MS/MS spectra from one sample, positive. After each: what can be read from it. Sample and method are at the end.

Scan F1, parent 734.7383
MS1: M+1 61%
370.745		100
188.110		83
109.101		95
Best ion formula, uncertain: C48H96NO3+. This ion alone may not settle the call. Much of the strong signal is not assigned to this ion. Observed at 20.5 min. CE 30.

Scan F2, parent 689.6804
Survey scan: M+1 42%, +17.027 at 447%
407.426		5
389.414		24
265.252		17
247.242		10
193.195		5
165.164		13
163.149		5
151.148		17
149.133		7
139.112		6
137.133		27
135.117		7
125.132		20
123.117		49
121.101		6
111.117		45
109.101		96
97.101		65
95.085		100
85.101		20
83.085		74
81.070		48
Best ion formula, uncertain: C46H89O3+. Observed at 20.5 min. CE 30.
Peak formulas, by exact mass: 81.070 = C6H9+; 83.085 = C6H11+; 85.101 = C6H13+; 95.085 = C7H11+; 97.101 = C7H13+; 109.101 = C8H13+; 111.117 = C8H15+; 121.101 = C9H13+; 123.117 = C9H15+; 125.132 = C9H17+; 135.117 = C10H15+; 137.133 = C10H17+; 139.112 = C9H15O+; 149.133 = C11H17+; 151.148 = C11H19+; 163.149 = C12H19+; 165.164 = C12H21+; 193.195 = C14H25+; 247.242 = C18H31+; 265.252 = C18H33O+; 389.414 = C28H53+

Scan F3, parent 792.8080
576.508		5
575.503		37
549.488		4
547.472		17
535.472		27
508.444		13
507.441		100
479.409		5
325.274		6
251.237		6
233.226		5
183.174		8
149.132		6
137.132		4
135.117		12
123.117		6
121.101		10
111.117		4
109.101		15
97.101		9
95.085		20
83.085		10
Small ions: 149.132 C11H17+, 135.117 C10H15+, 123.117 C9H15+, 121.101 C9H13+, 109.101 C8H13+, 97.101 C7H13+, 95.085 C7H11+, 83.085 C6H11+. The spectrum may be mixed. Observed at 20.5 min. CE 30.

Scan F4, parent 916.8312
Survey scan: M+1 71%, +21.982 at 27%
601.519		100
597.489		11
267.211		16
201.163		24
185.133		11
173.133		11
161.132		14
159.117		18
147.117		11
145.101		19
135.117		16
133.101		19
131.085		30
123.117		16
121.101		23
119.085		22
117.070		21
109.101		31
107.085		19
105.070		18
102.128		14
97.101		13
Best ion formula, uncertain: C58H110NO6+. Observed at 20.5 min. CE 30.
Peak formulas, by exact mass: 97.101 = C7H13+; 105.070 = C8H9+; 107.085 = C8H11+; 109.101 = C8H13+; 117.070 = C9H9+; 119.085 = C9H11+; 121.101 = C9H13+; 123.117 = C9H15+; 131.085 = C10H11+; 133.101 = C10H13+; 135.117 = C10H15+; 145.101 = C11H13+; 147.117 = C11H15+; 159.117 = C12H15+; 161.132 = C12H17+; 173.133 = C13H17+; 185.133 = C14H17+; 201.163 = C15H21+; 267.211 = C20H27+; 601.519 = C39H69O4+

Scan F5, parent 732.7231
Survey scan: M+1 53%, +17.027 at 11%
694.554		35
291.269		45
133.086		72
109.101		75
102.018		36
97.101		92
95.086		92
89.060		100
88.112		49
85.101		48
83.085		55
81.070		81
Best ion formula, uncertain: C48H94NO3+. This ion alone may not settle the call. Observed at 20.5 min. CE 30.
Peak formulas, by exact mass: 81.070 = C6H9+; 83.085 = C6H11+; 85.101 = C6H13+; 88.112 = C5H14N+; 95.086 = C7H11+; 97.101 = C7H13+; 102.018 = C3H4NO3+; 109.101 = C8H13+

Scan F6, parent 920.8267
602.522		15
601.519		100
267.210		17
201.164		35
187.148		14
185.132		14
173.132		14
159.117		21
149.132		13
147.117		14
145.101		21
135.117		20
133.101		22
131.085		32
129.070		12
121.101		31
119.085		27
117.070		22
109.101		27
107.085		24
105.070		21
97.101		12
Small ions: 173.132 C13H17+, 159.117 C12H15+, 149.132 C11H17+, 147.117 C11H15+, 145.101 C11H13+, 135.117 C10H15+, 133.101 C10H13+, 131.085 C10H11+, 129.070 C10H9+, 121.101 C9H13+, 119.085 C9H11+, 117.070 C9H9+, 109.101 C8H13+, 107.085 C8H11+, 105.070 C8H9+, 97.101 C7H13+. The spectrum may be mixed. Observed at 20.5 min. CE 30.

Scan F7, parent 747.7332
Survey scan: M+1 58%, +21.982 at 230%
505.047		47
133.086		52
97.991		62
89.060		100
Best ion formula, uncertain: C48H95N2O3+. This ion alone may not settle the call. Observed at 20.5 min. CE 30.

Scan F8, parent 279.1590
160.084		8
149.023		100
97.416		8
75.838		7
Tentatively Dibutyl phthalate, CCCCOC(=O)c1ccccc1C(=O)OCCCC or a related isomer (C16H22O4, [M+H]+). Likely class: Benzene and substituted derivatives. This scan alone may not settle the call. Observed at 20.5 min. CE 30.
Candidates for C16H22O4 [M+H]+, with the chance of each: Dibutyl phthalate, CCCCOC(=O)c1ccccc1C(=O)OCCCC: 0.39; Diisobutyl phthalate, CC(C)COC(=O)c1ccccc1C(=O)OCC(C)C: 0.08; Octyl hydrogen phthalate, CCCCCCCCOC(=O)c1ccccc1C(=O)O: 0.07; other: 0.46
Peak formulas, by exact mass: 149.023 = C8H5O3+ loss of C8H18O

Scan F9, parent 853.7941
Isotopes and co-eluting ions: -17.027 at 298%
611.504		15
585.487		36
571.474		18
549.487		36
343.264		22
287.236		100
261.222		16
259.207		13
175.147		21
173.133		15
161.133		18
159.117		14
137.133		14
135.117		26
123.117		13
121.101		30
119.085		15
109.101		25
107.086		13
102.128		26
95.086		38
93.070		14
Best ion formula, uncertain: C52H105N2O6+. This ion alone may not settle the call. Observed at 20.5 min. CE 30.
Peak formulas, by exact mass: 93.070 = C7H9+; 95.086 = C7H11+; 102.128 = C6H16N+; 107.086 = C8H11+; 109.101 = C8H13+; 119.085 = C9H11+; 121.101 = C9H13+; 123.117 = C9H15+; 135.117 = C10H15+; 137.133 = C10H17+; 159.117 = C12H15+; 161.133 = C12H17+; 173.133 = C13H17+; 175.147 = C13H19+; 287.236 = C20H31O+

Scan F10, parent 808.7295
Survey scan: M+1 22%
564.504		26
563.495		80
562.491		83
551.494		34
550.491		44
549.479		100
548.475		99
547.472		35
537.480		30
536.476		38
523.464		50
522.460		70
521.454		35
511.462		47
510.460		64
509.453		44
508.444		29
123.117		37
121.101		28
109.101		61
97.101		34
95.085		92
Best ion formula, uncertain: C50H96NO6+. The selected precursor is its M+2 isotope peak. Observed at 20.6 min. CE 30.

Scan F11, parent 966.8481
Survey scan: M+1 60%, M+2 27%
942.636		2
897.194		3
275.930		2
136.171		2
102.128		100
Best ion formula, uncertain: C62H112NO6+. Observed at 20.6 min. CE 30.

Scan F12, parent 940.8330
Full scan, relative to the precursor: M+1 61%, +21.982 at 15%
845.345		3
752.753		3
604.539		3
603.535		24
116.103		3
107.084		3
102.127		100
Best ion formula, uncertain: C60H110NO6+. Observed at 20.6 min. CE 30.
Peak formulas, by exact mass: 603.535 = C39H71O4+

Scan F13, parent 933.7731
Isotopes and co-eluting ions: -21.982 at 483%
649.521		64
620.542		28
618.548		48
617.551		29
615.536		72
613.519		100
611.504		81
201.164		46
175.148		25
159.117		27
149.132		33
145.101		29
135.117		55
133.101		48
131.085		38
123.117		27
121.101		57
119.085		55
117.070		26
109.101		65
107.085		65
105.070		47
Best ion formula, uncertain: C60H102NO6+. The selected precursor is its M+1 isotope peak. Observed at 20.6 min. CE 30.

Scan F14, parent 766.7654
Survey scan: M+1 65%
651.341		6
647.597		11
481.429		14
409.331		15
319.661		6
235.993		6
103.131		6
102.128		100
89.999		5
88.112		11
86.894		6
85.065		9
Small ions: 102.128 C6H16N+, 88.112 C5H14N+, 85.065 C5H9O+. Observed at 20.6 min. CE 30.

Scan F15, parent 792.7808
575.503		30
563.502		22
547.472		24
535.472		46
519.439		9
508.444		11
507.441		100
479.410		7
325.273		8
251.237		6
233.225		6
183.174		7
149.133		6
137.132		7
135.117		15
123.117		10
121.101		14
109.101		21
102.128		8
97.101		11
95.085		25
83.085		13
Small ions: 149.133 C11H17+, 137.132 C10H17+, 135.117 C10H15+, 123.117 C9H15+, 121.101 C9H13+, 109.101 C8H13+, 102.128 C6H16N+, 97.101 C7H13+, 95.085 C7H11+, 83.085 C6H11+. The spectrum may be mixed. Observed at 20.6 min. CE 30.

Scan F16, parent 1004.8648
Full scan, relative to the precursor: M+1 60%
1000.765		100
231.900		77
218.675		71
Best ion formula, uncertain: C65H114NO6+. This scan alone may not settle the call. Much of the strong signal is not assigned to this ion. Observed at 20.6 min. CE 30.

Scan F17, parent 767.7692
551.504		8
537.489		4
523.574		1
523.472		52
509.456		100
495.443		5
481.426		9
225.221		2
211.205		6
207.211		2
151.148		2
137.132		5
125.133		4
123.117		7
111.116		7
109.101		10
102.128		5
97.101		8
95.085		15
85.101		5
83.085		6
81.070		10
Small ions: 137.132 C10H17+, 123.117 C9H15+, 111.116 C8H15+, 109.101 C8H13+, 97.101 C7H13+, 95.085 C7H11+, 85.101 C6H13+, 83.085 C6H11+, 81.070 C6H9+. Observed at 20.6 min. CE 30.

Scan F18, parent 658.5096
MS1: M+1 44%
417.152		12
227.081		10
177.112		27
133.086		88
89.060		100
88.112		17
C33H72NO11+; most likely C33H68O11 as [M+NH4]+. No structure assigned. Likely class: Organooxygen compounds. Observed at 20.6 min. CE 30.
Candidates for C33H68O11 [M+NH4]+, with the chance of each: C13-Alcohol-10-ethoxylate, CCCCCCCCCCCCCOCCOCCOCCOCCOCCOCCOCCOCCOCCOCCO: 0.23; CCCCCCCCCCCC(C)OCCOCCOCCOCCOCCOCCOCCOCCOCCOCCO: 0.20; CC(C)CCCCCCCCCCOCCOCCOCCOCCOCCOCCOCCOCCOCCOCCO: 0.05; other: 0.52
Peak formulas, by exact mass: 89.060 = C4H9O2+; 133.086 = C6H13O3+; 177.112 = C8H17O4+

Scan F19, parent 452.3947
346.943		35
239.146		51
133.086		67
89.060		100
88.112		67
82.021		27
Best ion formula, uncertain: C24H54NO6+. Likely class: Organooxygen compounds. Observed at 20.6 min. CE 30.

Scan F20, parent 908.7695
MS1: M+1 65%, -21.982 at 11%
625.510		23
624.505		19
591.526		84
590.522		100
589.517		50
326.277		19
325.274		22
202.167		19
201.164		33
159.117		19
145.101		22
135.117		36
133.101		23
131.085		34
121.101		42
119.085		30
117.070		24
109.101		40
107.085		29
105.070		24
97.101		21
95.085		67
Composition C58H102NO6+; not identified further. Observed at 20.6 min. CE 30.
Peak formulas, by exact mass: 95.085 = C7H11+; 97.101 = C7H13+; 105.070 = C8H9+; 107.085 = C8H11+; 109.101 = C8H13+; 117.070 = C9H9+; 119.085 = C9H11+; 121.101 = C9H13+; 131.085 = C10H11+; 133.101 = C10H13+; 135.117 = C10H15+; 145.101 = C11H13+; 159.117 = C12H15+; 201.164 = C15H21+; 325.274 = C20H37O3+; 589.517 = C38H69O4+

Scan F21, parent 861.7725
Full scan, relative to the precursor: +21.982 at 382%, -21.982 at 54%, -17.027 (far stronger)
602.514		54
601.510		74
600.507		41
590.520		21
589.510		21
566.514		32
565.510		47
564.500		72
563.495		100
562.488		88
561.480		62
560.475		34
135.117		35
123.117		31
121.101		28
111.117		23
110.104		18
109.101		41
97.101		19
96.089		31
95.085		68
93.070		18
Best ion formula, uncertain: C54H102NO6+. The selected precursor is its M+1 isotope peak. Observed at 20.6 min. CE 30.

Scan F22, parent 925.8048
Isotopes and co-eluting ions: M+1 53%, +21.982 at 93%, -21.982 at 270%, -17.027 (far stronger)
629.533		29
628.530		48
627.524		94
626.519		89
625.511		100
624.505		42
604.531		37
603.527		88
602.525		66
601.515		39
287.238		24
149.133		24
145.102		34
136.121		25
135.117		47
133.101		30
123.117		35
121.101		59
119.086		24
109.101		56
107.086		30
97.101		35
Best ion formula, uncertain: C59H106NO6+. The selected precursor is its M+1 isotope peak. Observed at 20.6 min. CE 30.

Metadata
Source: Caenorhabditis elegans
MS platform: Thermo Orbitrap ID-X Tribrid
Genotype: wild type
Method: positive mode lipidomics, C18
Medium: NGM plates with OP50, 51 mM NaCl
Material: whole worms (day 1 adults)
Time: day 1 adult
Run details: sample source: C.Elegans tissue
Project: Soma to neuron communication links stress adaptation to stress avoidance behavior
